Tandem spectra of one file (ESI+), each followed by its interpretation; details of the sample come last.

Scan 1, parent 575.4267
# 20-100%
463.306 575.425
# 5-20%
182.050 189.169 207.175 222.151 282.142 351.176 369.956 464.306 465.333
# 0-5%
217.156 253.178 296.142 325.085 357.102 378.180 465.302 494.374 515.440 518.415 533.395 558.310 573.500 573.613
Tentative composition C33H60NaO6+. This scan alone may not settle the call. Retention time: 10.7 min.

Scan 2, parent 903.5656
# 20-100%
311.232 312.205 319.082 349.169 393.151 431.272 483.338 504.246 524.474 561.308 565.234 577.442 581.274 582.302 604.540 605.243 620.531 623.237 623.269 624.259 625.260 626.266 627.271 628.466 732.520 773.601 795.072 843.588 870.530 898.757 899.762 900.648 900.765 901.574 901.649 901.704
Tentative composition C55H75N4O7+. This scan alone may not settle the call. Retention time: 11.3 min.

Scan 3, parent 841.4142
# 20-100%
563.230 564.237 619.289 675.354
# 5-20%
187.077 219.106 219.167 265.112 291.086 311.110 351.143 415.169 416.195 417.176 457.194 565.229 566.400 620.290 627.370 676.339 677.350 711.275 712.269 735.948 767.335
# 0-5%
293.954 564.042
Tentative composition C49H61O12+. This scan alone may not settle the call. Retention time: 10.8 min.

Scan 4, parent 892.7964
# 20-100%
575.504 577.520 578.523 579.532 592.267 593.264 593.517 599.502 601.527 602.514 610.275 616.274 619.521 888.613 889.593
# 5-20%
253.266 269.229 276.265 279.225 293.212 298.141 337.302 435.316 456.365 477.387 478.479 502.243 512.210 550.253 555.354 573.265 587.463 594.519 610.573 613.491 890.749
Tentative composition C55H106NO7+. Retention time: 10.7 min.

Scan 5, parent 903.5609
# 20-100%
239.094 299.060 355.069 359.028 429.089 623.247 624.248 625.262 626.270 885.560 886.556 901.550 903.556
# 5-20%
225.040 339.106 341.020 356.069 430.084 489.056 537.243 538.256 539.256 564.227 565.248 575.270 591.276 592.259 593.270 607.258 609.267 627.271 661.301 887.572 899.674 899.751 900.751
Reads as siloxane background ion. Retention time: 11.5 min.

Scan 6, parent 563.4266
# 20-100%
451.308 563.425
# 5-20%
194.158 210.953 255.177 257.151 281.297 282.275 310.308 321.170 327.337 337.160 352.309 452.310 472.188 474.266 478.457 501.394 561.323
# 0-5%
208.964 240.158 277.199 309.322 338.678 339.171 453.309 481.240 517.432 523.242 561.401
Tentative composition C32H60NaO6+. Retention time: 10.5 min.

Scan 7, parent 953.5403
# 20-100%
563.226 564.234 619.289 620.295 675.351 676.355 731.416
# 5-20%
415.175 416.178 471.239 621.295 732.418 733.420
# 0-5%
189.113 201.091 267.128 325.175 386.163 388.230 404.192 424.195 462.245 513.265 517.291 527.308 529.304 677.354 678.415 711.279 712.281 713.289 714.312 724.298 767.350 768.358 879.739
Tentative composition C56H74N4NaO8+. Another ion of the same compound would help confirm this. Retention time: 10.7 min.
Annotated peaks: 676.355 C36H51N3NaO8+; 768.358 C45H51N3NaO7+

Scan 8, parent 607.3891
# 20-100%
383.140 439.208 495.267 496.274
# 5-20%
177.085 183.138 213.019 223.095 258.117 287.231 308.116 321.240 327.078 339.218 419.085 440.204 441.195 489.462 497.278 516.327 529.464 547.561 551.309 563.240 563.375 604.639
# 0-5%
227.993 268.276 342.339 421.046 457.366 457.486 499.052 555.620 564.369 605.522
Tentative composition C38H56O4P+. This scan alone may not settle the call. Retention time: 10.6 min.
Annotated peaks: 327.078 C18H16O4P+; 383.140 C22H24O4P+; 495.267 C30H40O4P+; 496.274 C30H41O4P+•

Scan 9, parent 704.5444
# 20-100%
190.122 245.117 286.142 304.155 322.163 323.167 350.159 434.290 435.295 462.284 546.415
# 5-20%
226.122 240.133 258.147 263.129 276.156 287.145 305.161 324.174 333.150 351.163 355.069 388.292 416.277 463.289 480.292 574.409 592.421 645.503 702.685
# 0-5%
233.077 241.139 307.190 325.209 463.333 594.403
Tentative formulas, best first: C42H74NO7+ 0.84. The first would be C42H73NO7 as [M+H]+. Assuming C42H74NO7+: fragments: 592.421 C34H58NO7+, 574.409 C34H56NO6+, 546.415 C33H56NO5+, 462.284 C26H40NO6+, 434.290 C25H40NO5+, 350.159 C18H24NO6+, 324.174 C24H22N+, 322.163 C17H24NO5+, 307.190 C18H27O4+, 304.155 C17H22NO4+, 286.142 C17H20NO3+, 263.129 C15H19O4+, 258.147 C16H20NO2+, 245.117 C15H17O3+, 226.122 C15H16NO+, 190.122 C12H16NO+. Retention time: 11.1 min.

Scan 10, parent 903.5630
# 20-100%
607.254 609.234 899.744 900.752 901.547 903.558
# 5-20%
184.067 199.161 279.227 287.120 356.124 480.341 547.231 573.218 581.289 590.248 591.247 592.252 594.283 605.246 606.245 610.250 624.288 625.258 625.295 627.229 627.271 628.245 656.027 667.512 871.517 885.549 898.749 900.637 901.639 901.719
Tentative composition C55H75N4O7+. This scan alone may not settle the call. Retention time: 11.2 min.

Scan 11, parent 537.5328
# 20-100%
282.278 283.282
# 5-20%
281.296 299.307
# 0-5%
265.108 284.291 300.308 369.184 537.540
Tentatively N-[2-(hexadecanoylamino)ethyl]hexadecanamide, CCCCCCCCCCCCCCCC(=O)NCCNC(=O)CCCCCCCCCCCCCCC or a related isomer (C34H68N2O2, [M+H]+). This scan alone may not settle the call. Retention time: 11.4 min.
Annotated peaks: 282.278 C18H36NO+; 537.540 C34H69N2O2+ (precursor)
Candidates for C34H68N2O2 [M+H]+, with the chance of each: N-[2-(hexadecanoylamino)ethyl]hexadecanamide, CCCCCCCCCCCCCCCC(=O)NCCNC(=O)CCCCCCCCCCCCCCC: 0.68; none of these: 0.32

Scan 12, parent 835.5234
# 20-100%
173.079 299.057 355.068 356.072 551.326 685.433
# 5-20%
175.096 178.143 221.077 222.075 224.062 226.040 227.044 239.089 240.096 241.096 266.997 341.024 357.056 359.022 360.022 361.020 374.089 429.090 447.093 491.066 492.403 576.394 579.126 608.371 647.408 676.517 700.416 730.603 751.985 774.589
Reads as siloxane background ion. This scan alone may not settle the call. Retention time: 11.4 min.

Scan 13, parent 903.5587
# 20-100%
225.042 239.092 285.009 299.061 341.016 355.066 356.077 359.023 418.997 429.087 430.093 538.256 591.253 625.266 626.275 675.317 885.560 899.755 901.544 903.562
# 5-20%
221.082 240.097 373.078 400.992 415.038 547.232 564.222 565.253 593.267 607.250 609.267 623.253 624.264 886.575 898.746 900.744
Tentative composition C55H75N4O7+. This scan alone may not settle the call. Retention time: 11.4 min.
Annotated peaks: 221.082 C13H9N4+; 225.042 C13H7NO3+•; 240.097 C10H14N3O4+; 355.066 C16H11N4O6+; 356.077 C18H14NO7+; 373.078 C16H13N4O7+; 547.232 C33H31N4O4+; 593.267 C36H37N2O6+; 609.267 C35H37N4O6+; 625.266 C35H37N4O7+; 626.275 C35H38N4O7+•; 675.317 C40H43N4O6+; 903.562 C55H75N4O7+ (precursor)

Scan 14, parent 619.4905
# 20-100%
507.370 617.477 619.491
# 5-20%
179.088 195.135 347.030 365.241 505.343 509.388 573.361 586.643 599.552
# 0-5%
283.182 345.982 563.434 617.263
Tentative composition C38H67O6+. This scan alone may not settle the call. Retention time: 11.3 min.

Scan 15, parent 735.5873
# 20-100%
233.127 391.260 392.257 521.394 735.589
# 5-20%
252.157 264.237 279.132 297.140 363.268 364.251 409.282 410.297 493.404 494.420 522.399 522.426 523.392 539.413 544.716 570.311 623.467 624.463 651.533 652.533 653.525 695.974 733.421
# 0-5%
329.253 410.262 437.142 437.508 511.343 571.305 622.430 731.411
Tentative formulas, best first: C43H79N2O7+ 0.35. Retention time: 10.7 min.

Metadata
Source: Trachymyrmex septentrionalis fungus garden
Mass spectrometer: maXis
Method: C18 reversed phase, ESI, maXis Q-TOF
Extract: dichloromethane/methanol
Material: fungus garden
Title: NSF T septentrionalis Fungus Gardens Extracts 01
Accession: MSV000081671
